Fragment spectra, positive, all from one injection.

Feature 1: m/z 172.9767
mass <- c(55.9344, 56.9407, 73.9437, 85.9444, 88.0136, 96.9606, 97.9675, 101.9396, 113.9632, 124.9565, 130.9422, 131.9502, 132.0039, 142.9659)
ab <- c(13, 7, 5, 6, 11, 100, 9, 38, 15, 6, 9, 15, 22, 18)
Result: Likely inorganic or metal-containing ion. It comes off at 4.3 min.

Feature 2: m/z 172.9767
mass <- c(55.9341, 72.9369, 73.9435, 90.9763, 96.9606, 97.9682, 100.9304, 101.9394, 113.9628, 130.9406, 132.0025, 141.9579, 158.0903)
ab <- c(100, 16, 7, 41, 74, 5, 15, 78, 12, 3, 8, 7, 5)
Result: Likely inorganic or metal-containing ion. It comes off at 4.3 min.

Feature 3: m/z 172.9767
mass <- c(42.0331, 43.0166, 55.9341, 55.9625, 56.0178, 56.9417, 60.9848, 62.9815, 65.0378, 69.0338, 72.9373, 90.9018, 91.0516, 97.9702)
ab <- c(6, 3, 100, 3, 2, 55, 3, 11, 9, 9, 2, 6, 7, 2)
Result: Likely inorganic or metal-containing ion. It comes off at 4.3 min.

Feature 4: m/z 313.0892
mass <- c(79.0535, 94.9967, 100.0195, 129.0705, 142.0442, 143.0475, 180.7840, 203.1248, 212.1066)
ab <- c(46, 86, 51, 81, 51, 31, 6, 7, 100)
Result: Ion formula probably C12H18NaO8+. This scan alone may not settle the call. It comes off at 4.4 min.

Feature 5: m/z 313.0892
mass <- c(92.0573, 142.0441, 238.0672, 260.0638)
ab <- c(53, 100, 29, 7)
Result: Ion formula probably C12H18NaO8+. This scan alone may not settle the call. It comes off at 4.4 min.

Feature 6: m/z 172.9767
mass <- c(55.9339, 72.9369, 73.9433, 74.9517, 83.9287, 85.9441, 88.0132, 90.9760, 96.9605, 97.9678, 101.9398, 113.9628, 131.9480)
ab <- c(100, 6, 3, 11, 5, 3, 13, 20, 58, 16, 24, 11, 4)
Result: Likely inorganic or metal-containing ion. It comes off at 4.4 min.

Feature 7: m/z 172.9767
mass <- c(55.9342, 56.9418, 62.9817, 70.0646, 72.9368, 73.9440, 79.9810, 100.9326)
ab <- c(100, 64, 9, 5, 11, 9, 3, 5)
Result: Likely inorganic or metal-containing ion. It comes off at 4.4 min.

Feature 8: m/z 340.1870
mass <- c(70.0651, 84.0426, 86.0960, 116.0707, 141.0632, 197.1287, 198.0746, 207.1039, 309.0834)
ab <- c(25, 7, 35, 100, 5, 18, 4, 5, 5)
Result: [M+H]+ of C16H25N3O5; a weak lead is CCC(C)C(NC(=O)C1CCC(=O)N1)C(=O)N1CCCC1C(=O)O or something close to it. It comes off at 4.4 min.
Structure candidates for C16H25N3O5 [M+H]+, most likely first: CCC(C)C(NC(=O)C1CCC(=O)N1)C(=O)N1CCCC1C(=O)O, p=0.59; CC(C)CC(NC(=O)C1CCC(=O)N1)C(=O)N1CCCC1C(=O)O, p=0.11; none of these, p=0.30
Peak formulas, by exact mass: 197.1287 C10H17N2O2+; 116.0707 C5H10NO2+; 86.0960 C5H12N+; 70.0651 C4H8N+

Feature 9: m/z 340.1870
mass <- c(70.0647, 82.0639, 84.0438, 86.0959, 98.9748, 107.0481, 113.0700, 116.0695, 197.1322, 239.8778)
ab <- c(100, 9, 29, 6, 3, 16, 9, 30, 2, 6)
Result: Ion formula probably C16H26N3O5+. It comes off at 4.4 min.
Structure candidates for C16H25N3O5 [M+H]+, most likely first: CC(C)CC(NC(=O)C1CCC(=O)N1)C(=O)N1CCCC1C(=O)O, p=0.27; CCC(C)C(NC(=O)C1CCC(=O)N1)C(=O)N1CCCC1C(=O)O, p=0.08; none of these, p=0.65
Peak formulas, by exact mass: 116.0695 C5H10NO2+; 113.0700 C5H9N2O+; 107.0481 C7H7O+; 86.0959 C5H12N+; 84.0438 C4H6NO+; 70.0647 C4H8N+

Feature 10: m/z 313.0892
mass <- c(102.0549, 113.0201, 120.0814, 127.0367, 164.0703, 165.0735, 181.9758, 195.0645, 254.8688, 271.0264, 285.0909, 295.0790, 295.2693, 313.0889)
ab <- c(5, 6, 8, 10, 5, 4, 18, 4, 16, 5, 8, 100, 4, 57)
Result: Ion formula probably C12H18NaO8+. It comes off at 4.4 min.
Peak formulas, by exact mass: 313.0889 C12H18NaO8+ (precursor); 295.0790 C12H16NaO7+ (H2O lost); 195.0645 C10H11O4+; 127.0367 C4H8NaO3+; 113.0201 C3H6NaO3+

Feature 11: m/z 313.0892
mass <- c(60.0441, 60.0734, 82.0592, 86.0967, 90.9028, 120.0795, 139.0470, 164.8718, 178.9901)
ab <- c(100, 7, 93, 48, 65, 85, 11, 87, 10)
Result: Fragments with one fitting formula: 86.0967 C5H12N+, 60.0441 C2H6NO+. Formula: undetermined. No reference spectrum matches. It comes off at 4.4 min.

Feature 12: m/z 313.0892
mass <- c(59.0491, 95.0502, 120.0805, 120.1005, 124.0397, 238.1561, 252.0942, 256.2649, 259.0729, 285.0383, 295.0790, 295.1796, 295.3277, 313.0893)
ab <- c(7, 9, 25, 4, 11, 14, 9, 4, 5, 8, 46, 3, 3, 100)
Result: Neutral losses: H2O to 295.0790. Fragments with one fitting formula: 124.0397 C6H6NO2+, 120.0805 C8H10N+, 59.0491 C3H7O+. Formula: undetermined. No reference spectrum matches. It comes off at 4.4 min.

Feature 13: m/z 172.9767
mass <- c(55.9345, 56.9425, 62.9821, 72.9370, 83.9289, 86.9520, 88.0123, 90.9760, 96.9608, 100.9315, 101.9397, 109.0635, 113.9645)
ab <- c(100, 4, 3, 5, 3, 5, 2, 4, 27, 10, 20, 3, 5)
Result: Likely inorganic or metal-containing ion. It comes off at 4.5 min.

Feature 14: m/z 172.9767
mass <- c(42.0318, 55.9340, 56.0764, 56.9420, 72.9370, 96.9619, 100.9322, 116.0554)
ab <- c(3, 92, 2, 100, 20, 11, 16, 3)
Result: Likely inorganic or metal-containing ion. It comes off at 4.5 min.

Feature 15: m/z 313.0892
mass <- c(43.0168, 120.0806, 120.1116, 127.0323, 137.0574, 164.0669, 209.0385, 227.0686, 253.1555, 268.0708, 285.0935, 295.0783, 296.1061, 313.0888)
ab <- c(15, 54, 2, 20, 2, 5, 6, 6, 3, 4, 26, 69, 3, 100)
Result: Neutral losses: H2O to 295.0783, CO to 285.0935. Fragments with one fitting formula: 120.0806 C8H10N+. Formula: undetermined. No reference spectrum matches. It comes off at 4.5 min.

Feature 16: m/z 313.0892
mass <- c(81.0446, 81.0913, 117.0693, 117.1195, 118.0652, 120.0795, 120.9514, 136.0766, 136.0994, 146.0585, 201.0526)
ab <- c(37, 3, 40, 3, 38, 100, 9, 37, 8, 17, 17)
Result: Fragments with one fitting formula: 118.0652 C8H8N+, 117.0693 C9H9+, 81.0446 C4H5N2+. Formula: undetermined. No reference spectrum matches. It comes off at 4.5 min.

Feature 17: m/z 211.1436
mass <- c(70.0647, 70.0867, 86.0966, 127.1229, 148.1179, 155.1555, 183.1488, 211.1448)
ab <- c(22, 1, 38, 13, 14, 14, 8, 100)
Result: [M+H]+ of C11H18N2O2; a weak lead is Cyclo(proline-leucine), CC(C)CC1NC(=O)C2CCCN2C1=O or something close to it. Likely class: Carboxylic acids and derivatives. It comes off at 4.5 min.
Structure candidates for C11H18N2O2 [M+H]+, most likely first: Cyclo(proline-leucine), CC(C)CC1NC(=O)C2CCCN2C1=O, p=0.61; none of these, p=0.39
Peak formulas, by exact mass: 211.1448 C11H19N2O2+ (precursor); 183.1488 C10H19N2O+ (CO lost); 127.1229 C7H15N2+ (C4H4O2 lost); 86.0966 C5H12N+; 70.0647 C4H8N+

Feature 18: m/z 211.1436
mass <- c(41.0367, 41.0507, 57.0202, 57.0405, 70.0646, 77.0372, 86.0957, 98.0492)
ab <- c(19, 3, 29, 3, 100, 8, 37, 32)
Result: [M+H]+ of C11H18N2O2; a weak lead is Cyclo(proline-leucine), CC(C)CC1NC(=O)C2CCCN2C1=O or something close to it. Likely class: Carboxylic acids and derivatives. It comes off at 4.5 min.
Structure candidates for C11H18N2O2 [M+H]+, most likely first: Cyclo(proline-leucine), CC(C)CC1NC(=O)C2CCCN2C1=O, p=0.52; none of these, p=0.48
Peak formulas, by exact mass: 86.0957 C5H12N+; 70.0646 C4H8N+

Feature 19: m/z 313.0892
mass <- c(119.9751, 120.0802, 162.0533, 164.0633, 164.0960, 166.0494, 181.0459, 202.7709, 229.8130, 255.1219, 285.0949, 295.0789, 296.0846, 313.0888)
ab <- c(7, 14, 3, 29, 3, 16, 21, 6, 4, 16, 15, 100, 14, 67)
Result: Neutral losses: H2O to 295.0789, CO to 285.0949, C5H8O4 to 181.0459. Fragments with one fitting formula: 120.0802 C8H10N+. Formula: undetermined. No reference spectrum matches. It comes off at 4.5 min.

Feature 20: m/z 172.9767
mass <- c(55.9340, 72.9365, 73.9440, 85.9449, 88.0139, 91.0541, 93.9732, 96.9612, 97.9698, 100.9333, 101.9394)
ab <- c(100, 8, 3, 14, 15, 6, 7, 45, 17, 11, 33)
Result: Likely inorganic or metal-containing ion. It comes off at 4.5 min.

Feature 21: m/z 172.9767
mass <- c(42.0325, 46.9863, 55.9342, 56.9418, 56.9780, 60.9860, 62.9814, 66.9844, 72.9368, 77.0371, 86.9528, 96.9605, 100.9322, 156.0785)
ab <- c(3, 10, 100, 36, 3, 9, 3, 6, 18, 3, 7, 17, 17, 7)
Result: Likely inorganic or metal-containing ion. It comes off at 4.5 min.

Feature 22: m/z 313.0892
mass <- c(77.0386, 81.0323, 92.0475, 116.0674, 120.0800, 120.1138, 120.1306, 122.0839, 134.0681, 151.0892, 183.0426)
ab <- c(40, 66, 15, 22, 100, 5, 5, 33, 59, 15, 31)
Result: Fragments with one fitting formula: 120.0800 C8H10N+, 77.0386 C6H5+. Formula: undetermined. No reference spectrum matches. It comes off at 4.5 min.

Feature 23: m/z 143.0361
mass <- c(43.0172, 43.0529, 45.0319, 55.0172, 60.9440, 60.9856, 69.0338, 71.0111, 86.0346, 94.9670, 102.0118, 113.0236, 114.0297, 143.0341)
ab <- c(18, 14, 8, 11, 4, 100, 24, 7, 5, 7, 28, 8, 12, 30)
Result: Fragments with one fitting formula: 113.0236 C5H5O3+, 69.0338 C4H5O+. Formula: undetermined. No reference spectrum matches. It comes off at 4.5 min.

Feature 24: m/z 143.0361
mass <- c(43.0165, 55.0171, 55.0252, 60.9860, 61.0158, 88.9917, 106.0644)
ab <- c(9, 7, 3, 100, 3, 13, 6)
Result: Formula: undetermined. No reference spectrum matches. It comes off at 4.5 min.

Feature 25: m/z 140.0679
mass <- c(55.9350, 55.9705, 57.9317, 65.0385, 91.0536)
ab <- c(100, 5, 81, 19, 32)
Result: Ion formula probably C5H11NNaO2+. This scan alone may not settle the call. Much of the strong signal is not assigned to this ion. It comes off at 4.6 min.

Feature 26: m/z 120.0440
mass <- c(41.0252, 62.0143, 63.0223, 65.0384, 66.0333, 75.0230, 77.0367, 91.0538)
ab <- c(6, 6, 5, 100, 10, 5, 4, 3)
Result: Likely formula C7H5NO ([M+H]+, ion C7H6NO+). It comes off at 4.6 min.
Structure candidates, most likely first: Benzoxazole, c1ccc2ocnc2c1 as [M+H]+, p=0.35; 2-Aminobenzoic acid, Nc1ccccc1C(=O)O as [M+H-H2O]+, p=0.07; Benzisoxazole, c1ccc2oncc2c1 as [M+H]+, p=0.04; Anthranil, c1ccc2nocc2c1 as [M+H]+, p=0.04; none of these, p=0.50
Peak formulas, by exact mass: 66.0333 C4H4N+ (C3H2O lost); 65.0384 C5H5+ (C2HNO lost); 63.0223 C5H3+ (C2H3NO lost)

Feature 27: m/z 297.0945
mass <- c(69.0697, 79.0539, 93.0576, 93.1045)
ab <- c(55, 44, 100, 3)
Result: Ion formula C12H18NaO7+; adduct and structure open. This ion alone may not settle the call. Much of the strong signal is not assigned to this ion. It comes off at 4.6 min.

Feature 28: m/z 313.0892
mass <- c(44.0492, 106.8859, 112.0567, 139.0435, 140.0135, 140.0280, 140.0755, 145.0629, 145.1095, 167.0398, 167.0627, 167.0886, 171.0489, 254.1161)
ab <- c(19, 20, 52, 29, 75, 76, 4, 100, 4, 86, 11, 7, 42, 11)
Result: Ion formula probably C12H18NaO8+. This scan alone may not settle the call. Much of the strong signal is not assigned to this ion. It comes off at 4.6 min.

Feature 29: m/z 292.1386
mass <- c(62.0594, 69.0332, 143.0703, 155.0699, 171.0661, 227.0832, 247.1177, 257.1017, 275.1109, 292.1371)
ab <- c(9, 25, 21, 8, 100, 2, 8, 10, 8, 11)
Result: Likely formula C12H18O7 ([M+NH4]+, ion C12H22NO7+). It comes off at 4.7 min.

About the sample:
Organism: Aspergillus section Flavi
Acquired on: Agilent Quadrupole Time-of-Flight LC/MS
Preparation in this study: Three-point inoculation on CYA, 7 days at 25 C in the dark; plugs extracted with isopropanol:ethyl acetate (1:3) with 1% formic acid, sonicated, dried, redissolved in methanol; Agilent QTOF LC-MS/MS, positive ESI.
Time: 7 days
Extract: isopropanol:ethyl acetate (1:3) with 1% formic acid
Material: agar culture plugs
Medium: Czapek yeast agar (CYA)
Data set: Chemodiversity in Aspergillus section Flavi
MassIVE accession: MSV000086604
